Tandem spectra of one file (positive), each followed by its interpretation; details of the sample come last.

{"id": "F1", "selected_ion_mz": 799.4827, "Mz": [188.052, 205.080, 464.238, 496.264, 497.272, 559.330, 560.332, 767.451, 768.449, 799.476], "height": [920, 404, 233, 271, 236, 709, 489, 632, 288, 999], "ann": ["", "", "", "", "", "", "", "C41H63N6O6S+ loss of CH4O", "", "precursor"]}
Assignment: Likely formula C42H66N6O7S ([M+H]+, ion C42H67N6O7S+). (p = 0.85). tR 3.5 min.

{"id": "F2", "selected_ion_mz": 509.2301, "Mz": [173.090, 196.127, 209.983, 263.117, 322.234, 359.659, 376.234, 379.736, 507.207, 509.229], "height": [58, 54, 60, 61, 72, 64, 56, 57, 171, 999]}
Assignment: Ion formula probably C26H39KNaO6+. Another ion of the same compound would help confirm this. tR 3.2 min.

{"id": "F3", "selected_ion_mz": 821.4654, "Mz": [294.873, 402.224, 475.230, 479.957, 549.290, 581.307, 742.485, 804.469, 819.521, 821.459], "height": [10, 10, 13, 11, 25, 15, 11, 11, 11, 999], "ann": ["", "", "", "", "", "", "C42H65N5NaO5+ loss of HNO2S", "", "", "precursor"]}
Assignment: Likely formula C42H66N6O7S ([M+Na]+, ion C42H66N6NaO7S+). Another ion of the same compound would help confirm this. (p = 0.81). tR 3.5 min.

{"id": "F4", "selected_ion_mz": 285.2803, "Mz": [121.101, 139.108, 152.957, 201.185, 257.247, 258.251, 275.251, 283.144, 283.199, 285.278], "height": [66, 67, 80, 82, 999, 171, 66, 67, 73, 201], "ann": ["C9H13+", "", "", "C12H25O2+ loss of C6H12", "C16H33O2+ loss of C2H4", "", "", "", "", "precursor"]}
Assignment: Tentatively ethyl hexadecanoate, CCCCCCCCCCCCCCCC(=O)OCC or a related isomer (C18H36O2, [M+H]+). Likely class: Fatty Acyls. (p = 0.65). tR 10.8 min.
Ranked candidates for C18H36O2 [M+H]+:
ethyl hexadecanoate, CCCCCCCCCCCCCCCC(=O)OCC 0.43
Hexyl laurate, CCCCCCCCCCCC(=O)OCCCCCC 0.06
something else 0.51

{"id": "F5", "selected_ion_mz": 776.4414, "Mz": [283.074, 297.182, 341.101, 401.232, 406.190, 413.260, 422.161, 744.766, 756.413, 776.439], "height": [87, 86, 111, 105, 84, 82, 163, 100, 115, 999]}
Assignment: Ion formula probably C44H64NaO10+. The selected precursor is its M+1 isotope peak. (p = 0.69). tR 4.9 min.

{"id": "F6", "selected_ion_mz": 623.2423, "Mz": [212.031, 311.097, 357.105, 358.111, 451.128, 479.120, 497.135, 498.136, 499.125, 623.240], "height": [210, 229, 536, 124, 353, 266, 640, 236, 179, 999], "ann": ["", "", "", "", "C20H27N4O2S3+", "", "", "", "", "precursor"]}
Assignment: Tentatively Largazole, CCCCCCCC(=O)SCCC=CC1CC(O)=NCc2nc(cs2)C2=NC(C)(CS2)C(O)=NC(C(C)C)C(=O)O1 (C29H42N4O5S3, [M+H]+). (p = 0.68). tR 6.4 min.
Ranked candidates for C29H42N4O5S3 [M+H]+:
Largazole, CCCCCCCC(=O)SCCC=CC1CC(O)=NCc2nc(cs2)C2=NC(C)(CS2)C(O)=NC(C(C)C)C(=O)O1 0.68
something else 0.32

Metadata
Species: Cyanobacteria
Instrument: maXis
Preparation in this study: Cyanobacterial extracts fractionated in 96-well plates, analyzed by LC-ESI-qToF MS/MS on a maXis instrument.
Method: LC-ESI-qToF MS/MS, maXis
Title: Cyanobacteria
